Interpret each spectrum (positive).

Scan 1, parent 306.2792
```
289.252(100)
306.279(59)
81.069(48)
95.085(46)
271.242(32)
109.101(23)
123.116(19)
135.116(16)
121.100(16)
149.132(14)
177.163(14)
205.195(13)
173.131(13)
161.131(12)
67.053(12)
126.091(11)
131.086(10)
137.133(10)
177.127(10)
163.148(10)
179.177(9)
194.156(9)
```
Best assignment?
A weak lead: FA 20:3 amide, C20H35NO, [M+H]+. (p = 0.56). Observed at 256 s.
Assigned peaks: 67.053: C5H7+; 81.069: C6H9+; 95.085: C7H11+; 109.101: C8H13+; 121.100: C9H13+; 123.116: C9H15+; 126.091: C7H12NO+; 131.086: C10H11+; 135.116: C10H15+; 137.133: C10H17+; 149.132: C11H17+; 161.131: C12H17+; 163.148: C12H19+; 177.127: C12H17O+; 177.163: C13H21+; 205.195: C15H25+; 271.242: C20H31+ loss of H2O + NH3; 289.252: C20H33O+ loss of NH3; 306.279: C20H36NO+ (precursor)

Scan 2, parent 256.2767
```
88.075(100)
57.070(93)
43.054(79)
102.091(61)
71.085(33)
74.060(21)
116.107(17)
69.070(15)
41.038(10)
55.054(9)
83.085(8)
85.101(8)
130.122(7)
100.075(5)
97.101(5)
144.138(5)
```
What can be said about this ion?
By mass alone: 55.054 C4H7+, 43.054 C3H7+, 41.038 C3H5+. Formula: undetermined. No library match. Observed at 252 s.

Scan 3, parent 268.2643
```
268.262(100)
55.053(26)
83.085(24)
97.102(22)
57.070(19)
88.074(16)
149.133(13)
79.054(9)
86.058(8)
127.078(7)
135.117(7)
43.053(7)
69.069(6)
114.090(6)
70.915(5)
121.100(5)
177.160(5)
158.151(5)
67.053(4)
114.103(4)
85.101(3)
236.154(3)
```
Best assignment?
Best ion formula, uncertain: C17H34NO+. (p = 0.61). Observed at 260 s.
Assigned peaks: 55.053: C4H7+; 57.070: C4H9+; 67.053: C5H7+; 69.069: C5H9+; 79.054: C6H7+; 83.085: C6H11+; 85.101: C6H13+; 97.102: C7H13+; 114.090: C6H12NO+; 135.117: C10H15+; 268.262: C17H34NO+ (precursor)
Ranked candidates for C17H33NO [M+H]+: 1-isocyanatohexadecane, CCCCCCCCCCCCCCCCN=C=O 0.10; other 0.90

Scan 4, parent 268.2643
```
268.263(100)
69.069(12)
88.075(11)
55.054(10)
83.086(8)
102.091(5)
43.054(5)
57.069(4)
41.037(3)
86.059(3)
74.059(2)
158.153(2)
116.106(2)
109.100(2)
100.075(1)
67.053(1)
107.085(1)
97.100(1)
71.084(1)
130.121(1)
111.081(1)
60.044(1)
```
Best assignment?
Likely formula C17H33NO ([M+H]+, ion C17H34NO+). (p = 0.90). Observed at 257 s.
Assigned peaks: 41.037: C3H5+; 43.054: C3H7+; 55.054: C4H7+; 57.069: C4H9+; 60.044: C2H6NO+; 67.053: C5H7+; 69.069: C5H9+; 83.086: C6H11+; 86.059: C4H8NO+; 88.075: C4H10NO+; 97.100: C7H13+; 100.075: C5H10NO+; 102.091: C5H12NO+; 107.085: C8H11+; 109.100: C8H13+; 111.081: C7H11O+; 116.106: C6H14NO+; 158.153: C9H20NO+; 268.263: C17H34NO+ (precursor)
Ranked candidates for C17H33NO [M+H]+: azacyclooctadecan-2-one, O=C1CCCCCCCCCCCCCCCCN1 0.20; other 0.80

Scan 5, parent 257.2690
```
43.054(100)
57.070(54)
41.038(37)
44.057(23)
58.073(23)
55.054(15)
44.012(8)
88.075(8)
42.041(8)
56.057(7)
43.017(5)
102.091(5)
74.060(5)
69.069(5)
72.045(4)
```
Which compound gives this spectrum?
By mass alone: 57.070 C4H9+, 55.054 C4H7+, 43.054 C3H7+, 43.017 C2H3O+, 41.038 C3H5+. Formula candidates: C14H33N4+ (60% of fragment height). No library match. Observed at 251 s.

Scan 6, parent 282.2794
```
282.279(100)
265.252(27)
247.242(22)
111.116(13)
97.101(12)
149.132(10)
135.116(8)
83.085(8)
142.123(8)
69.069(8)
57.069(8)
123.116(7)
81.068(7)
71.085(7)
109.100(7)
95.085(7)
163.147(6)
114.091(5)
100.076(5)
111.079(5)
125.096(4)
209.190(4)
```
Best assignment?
A weak lead: FA 18:1 amide, C18H35NO, [M+H]+. (p = 0.60). Observed at 259 s.
Assigned peaks: 57.069: C4H9+; 69.069: C5H9+; 71.085: C5H11+; 83.085: C6H11+; 95.085: C7H11+; 97.101: C7H13+; 100.076: C5H10NO+; 109.100: C8H13+; 111.079: C7H11O+; 111.116: C8H15+; 114.091: C6H12NO+; 123.116: C9H15+; 125.096: C8H13O+; 135.116: C10H15+; 142.123: C8H16NO+; 149.132: C11H17+; 209.190: C14H25O+ loss of C4H11N; 247.242: C18H31+ loss of H2O + NH3; 265.252: C18H33O+ loss of NH3; 282.279: C18H36NO+ (precursor)

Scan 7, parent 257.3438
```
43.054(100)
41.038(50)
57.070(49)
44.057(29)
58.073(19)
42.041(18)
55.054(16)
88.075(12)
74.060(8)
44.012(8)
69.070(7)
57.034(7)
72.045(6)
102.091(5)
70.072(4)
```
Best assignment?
By mass alone: 57.070 C4H9+, 57.034 C3H5O+, 55.054 C4H7+, 43.054 C3H7+, 41.038 C3H5+. Formula: undetermined. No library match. Observed at 251 s.

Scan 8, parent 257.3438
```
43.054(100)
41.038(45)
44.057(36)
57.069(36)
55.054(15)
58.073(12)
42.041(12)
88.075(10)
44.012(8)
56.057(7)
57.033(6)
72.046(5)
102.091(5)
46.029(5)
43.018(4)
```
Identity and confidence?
By mass alone: 57.069 C4H9+, 57.033 C3H5O+, 55.054 C4H7+, 43.054 C3H7+, 41.038 C3H5+. Formula: undetermined. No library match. Observed at 255 s.

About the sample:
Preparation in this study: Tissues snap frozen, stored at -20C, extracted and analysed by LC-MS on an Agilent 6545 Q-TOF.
Run type: standard
Material: nortrilobolide
Data set: Thapsia Chemical Defense
Accession: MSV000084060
